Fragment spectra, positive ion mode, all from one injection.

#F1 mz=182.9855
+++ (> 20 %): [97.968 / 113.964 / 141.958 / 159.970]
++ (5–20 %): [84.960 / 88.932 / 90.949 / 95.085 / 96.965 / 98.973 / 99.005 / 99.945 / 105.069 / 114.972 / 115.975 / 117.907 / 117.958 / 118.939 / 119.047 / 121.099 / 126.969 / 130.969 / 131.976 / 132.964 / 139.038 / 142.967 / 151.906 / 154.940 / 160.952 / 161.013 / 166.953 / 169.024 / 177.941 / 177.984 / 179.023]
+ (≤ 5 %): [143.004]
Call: Reads as inorganic or metal-containing ion. Observed at 0.7 min.

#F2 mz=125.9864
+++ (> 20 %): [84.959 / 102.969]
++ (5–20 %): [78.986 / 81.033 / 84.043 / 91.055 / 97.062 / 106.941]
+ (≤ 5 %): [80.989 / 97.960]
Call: Reads as calcium adduct ion (CaC3H4NO2+). Observed at 0.8 min.

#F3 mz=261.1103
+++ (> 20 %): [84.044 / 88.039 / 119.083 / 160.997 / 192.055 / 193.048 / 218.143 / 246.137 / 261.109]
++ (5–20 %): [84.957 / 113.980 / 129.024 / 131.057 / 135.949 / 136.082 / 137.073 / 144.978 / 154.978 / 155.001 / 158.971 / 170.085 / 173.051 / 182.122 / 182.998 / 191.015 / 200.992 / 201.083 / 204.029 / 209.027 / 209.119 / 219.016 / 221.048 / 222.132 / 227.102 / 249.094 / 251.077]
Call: Tentative composition C13H18NaO4+. Another ion of the same compound would help confirm this. Some main peaks are unassigned, so the spectrum may be mixed. Observed at 0.8 min.

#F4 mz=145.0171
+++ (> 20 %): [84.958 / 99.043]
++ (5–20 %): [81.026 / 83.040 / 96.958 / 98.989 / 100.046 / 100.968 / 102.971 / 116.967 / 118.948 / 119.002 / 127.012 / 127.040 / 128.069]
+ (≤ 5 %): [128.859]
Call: Reads as inorganic or metal-containing ion. Observed at 0.9 min.

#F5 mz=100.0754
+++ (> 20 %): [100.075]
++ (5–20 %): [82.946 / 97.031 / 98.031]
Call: Tentative composition C5H10NO+. Observed at 1.0 min.

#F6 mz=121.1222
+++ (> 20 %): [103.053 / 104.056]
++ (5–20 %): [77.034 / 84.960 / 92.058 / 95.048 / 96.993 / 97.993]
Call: Tentative composition C6H17O2+. Another ion of the same compound would help confirm this. Observed at 1.0 min.

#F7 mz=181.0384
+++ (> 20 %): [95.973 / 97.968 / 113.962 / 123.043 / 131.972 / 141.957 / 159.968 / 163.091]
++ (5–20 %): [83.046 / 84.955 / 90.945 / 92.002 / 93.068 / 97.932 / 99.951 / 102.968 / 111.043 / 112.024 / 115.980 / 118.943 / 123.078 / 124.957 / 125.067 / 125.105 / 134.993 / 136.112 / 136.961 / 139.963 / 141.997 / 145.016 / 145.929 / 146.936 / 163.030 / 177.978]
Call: Reads as inorganic or metal-containing ion. A better scan would help confirm this. Observed at 1.0 min.

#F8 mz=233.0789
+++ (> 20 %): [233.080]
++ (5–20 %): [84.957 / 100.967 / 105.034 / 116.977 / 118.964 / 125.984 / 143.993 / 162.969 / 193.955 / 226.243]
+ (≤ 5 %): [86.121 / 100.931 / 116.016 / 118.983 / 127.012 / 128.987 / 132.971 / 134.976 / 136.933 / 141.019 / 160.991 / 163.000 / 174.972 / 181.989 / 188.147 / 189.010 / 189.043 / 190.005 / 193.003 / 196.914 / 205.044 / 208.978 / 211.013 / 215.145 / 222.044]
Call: Ion formula C11H14NaO4+; adduct and structure open. Another ion of the same compound would help confirm this. Observed at 1.1 min.

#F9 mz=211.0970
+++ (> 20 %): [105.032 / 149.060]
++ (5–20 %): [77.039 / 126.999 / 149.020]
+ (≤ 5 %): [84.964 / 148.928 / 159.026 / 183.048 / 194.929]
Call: [M+H]+ of C11H14O4, probably 2-(2-Hydroxyethoxy)ethyl benzoate, O=C(OCCOCCO)c1ccccc1. A better scan would help confirm this. Observed at 1.1 min.
Peak formulas, by exact mass: 77.039 C6H5+ phenyl; 105.032 C7H5O+ benzoyl; 149.060 C9H9O2+ (piece *CCOC(=O)c1ccccc1)
Structure candidates for C11H14O4 [M+H]+, most likely first: 2-(2-Hydroxyethoxy)ethyl benzoate, O=C(OCCOCCO)c1ccccc1 (77%); not listed (23%)

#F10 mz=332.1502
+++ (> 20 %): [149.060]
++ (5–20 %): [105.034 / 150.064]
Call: [M+NH4]+ of C18H18O5: Diethylene glycol dibenzoate, O=C(OCCOCCOC(=O)c1ccccc1)c1ccccc1. A better scan would help confirm this. Observed at 1.1 min.
Peak formulas, by exact mass: 105.034 C7H5O+ benzoyl; 149.060 C9H9O2+ (piece *CCOC(=O)c1ccccc1)
Structure candidates for C18H18O5 [M+NH4]+, most likely first: Diethylene glycol dibenzoate, O=C(OCCOCCOC(=O)c1ccccc1)c1ccccc1 (90%); not listed (10%)

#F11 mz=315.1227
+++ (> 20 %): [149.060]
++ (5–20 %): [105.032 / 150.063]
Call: [M+H]+ of C18H18O5, probably Diethylene glycol dibenzoate, O=C(OCCOCCOC(=O)c1ccccc1)c1ccccc1. Observed at 1.1 min.
Peak formulas, by exact mass: 105.032 C7H5O+ benzoyl; 149.060 C9H9O2+ (piece *CCOC(=O)c1ccccc1)
Structure candidates for C18H18O5 [M+H]+, most likely first: Diethylene glycol dibenzoate, O=C(OCCOCCOC(=O)c1ccccc1)c1ccccc1 (84%); not listed (16%)

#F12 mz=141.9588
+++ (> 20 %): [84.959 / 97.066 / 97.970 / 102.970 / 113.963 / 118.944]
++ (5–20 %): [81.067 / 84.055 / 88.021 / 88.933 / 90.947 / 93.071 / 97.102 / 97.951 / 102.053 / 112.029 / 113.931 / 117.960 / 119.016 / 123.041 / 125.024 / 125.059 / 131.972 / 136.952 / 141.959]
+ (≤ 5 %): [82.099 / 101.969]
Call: Reads as inorganic or metal-containing ion. Observed at 1.2 min.

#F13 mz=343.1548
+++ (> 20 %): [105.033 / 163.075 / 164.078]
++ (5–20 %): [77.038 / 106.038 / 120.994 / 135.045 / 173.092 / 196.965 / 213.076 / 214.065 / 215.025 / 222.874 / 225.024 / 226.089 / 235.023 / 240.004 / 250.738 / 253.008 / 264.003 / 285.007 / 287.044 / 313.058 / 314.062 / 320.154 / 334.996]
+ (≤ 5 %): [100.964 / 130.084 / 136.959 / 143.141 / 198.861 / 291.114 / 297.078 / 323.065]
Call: [M+H]+ of C20H22O5; probably Di(propylene glycol) dibenzoate, CC(COCC(C)OC(=O)c1ccccc1)OC(=O)c1ccccc1 or a near isomer. Observed at 1.2 min.
Peak formulas, by exact mass: 77.038 C6H5+; 105.033 C7H5O+; 135.045 C8H7O2+; 163.075 C10H11O2+ loss of C10H12O3; 213.076 C10H13O5+ loss of C10H10
Structure candidates for C20H22O5 [M+H]+, most likely first: Di(propylene glycol) dibenzoate, CC(COCC(C)OC(=O)c1ccccc1)OC(=O)c1ccccc1 (43%); 2-(2-benzoyloxypropoxy)propyl benzoate, CC(COC(=O)c1ccccc1)OCC(C)OC(=O)c1ccccc1 (21%); 3-(3-benzoyloxypropoxy)propyl benzoate, O=C(OCCCOCCCOC(=O)c1ccccc1)c1ccccc1 (8%); not listed (28%)

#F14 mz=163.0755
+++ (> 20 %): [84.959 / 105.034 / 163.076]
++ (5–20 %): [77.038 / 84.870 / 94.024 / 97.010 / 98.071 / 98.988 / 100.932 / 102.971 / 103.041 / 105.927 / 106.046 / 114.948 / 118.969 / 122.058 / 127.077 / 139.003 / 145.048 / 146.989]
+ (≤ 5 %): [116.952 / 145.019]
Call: Ion formula C10H11O2+; adduct and structure open. Possibly formed in the source. Observed at 1.3 min.

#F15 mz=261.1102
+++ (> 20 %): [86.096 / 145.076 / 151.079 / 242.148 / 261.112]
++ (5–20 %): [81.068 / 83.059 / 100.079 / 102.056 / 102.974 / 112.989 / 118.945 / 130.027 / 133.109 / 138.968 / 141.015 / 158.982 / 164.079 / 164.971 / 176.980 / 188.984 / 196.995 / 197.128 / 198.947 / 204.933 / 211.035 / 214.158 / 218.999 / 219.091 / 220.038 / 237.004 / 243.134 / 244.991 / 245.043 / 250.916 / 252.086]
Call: Small ions: 145.076 C9H9N2+, 102.056 C4H8NO2+, 86.096 C5H12N+. Observed at 1.3 min.

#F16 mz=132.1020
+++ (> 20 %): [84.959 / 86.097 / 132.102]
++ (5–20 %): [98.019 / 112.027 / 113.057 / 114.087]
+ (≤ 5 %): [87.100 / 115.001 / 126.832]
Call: [M+H]+ of C6H13NO2; a weak lead is Leucine, CC(C)CC(N)C(=O)O or something close to it. A better scan would help confirm this. Observed at 1.4 min.
Peak formulas, by exact mass: 86.097 C5H12N+ loss of CH2O2; 132.102 C6H14NO2+ precursor
Structure candidates for C6H13NO2 [M+H]+, most likely first: Leucine, CC(C)CC(N)C(=O)O (57%); Isoleucine, CCC(C)C(N)C(=O)O (5%); not listed (38%)

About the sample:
Source: Homo sapiens
MS platform: maXis
Extract: ethanol extraction
Recent antibiotic use: <1 week
Material: stool
Dataset: CMI - UVA Fecal Metabolomics 10.11.2018
Accession: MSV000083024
